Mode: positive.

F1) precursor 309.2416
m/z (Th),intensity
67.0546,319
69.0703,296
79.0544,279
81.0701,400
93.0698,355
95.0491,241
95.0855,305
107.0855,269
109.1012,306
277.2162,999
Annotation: A weak lead: FA 18:3;O methyl ester, C19H32O3, [M+H]+. Estimated probability 0.63. tR 6.6 min.
Peak assignments: 67.0546 = C5H7+; 69.0703 = C5H9+; 79.0544 = C6H7+; 81.0701 = C6H9+; 93.0698 = C7H9+; 95.0491 = C6H7O+; 95.0855 = C7H11+; 107.0855 = C8H11+; 109.1012 = C8H13+; 277.2162 = C18H29O2+ (loss of CH4O)

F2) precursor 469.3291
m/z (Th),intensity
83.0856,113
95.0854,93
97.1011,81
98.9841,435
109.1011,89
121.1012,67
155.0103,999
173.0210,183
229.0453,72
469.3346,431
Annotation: Tentative composition C30H45O4+. This scan alone may not settle the call. Some main peaks are unassigned, so the spectrum may be mixed. tR 6.7 min.

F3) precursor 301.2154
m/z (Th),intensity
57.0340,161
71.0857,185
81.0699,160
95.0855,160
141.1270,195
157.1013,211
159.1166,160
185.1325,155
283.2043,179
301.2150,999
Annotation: Tentative composition C20H29O2+. Estimated probability 0.69. tR 6.7 min.
Peak assignments: 57.0340 = C3H5O+; 71.0857 = C5H11+; 81.0699 = C6H9+; 95.0855 = C7H11+; 141.1270 = C9H17O+ (loss of C11H12O); 157.1013 = C12H13+ (loss of C8H16O2); 159.1166 = C12H15+ (loss of C8H14O2); 185.1325 = C14H17+ (loss of C6H12O2); 301.2150 = precursor

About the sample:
Source given for the study: environmental samples
Acquired on: Q Exactive
Preparation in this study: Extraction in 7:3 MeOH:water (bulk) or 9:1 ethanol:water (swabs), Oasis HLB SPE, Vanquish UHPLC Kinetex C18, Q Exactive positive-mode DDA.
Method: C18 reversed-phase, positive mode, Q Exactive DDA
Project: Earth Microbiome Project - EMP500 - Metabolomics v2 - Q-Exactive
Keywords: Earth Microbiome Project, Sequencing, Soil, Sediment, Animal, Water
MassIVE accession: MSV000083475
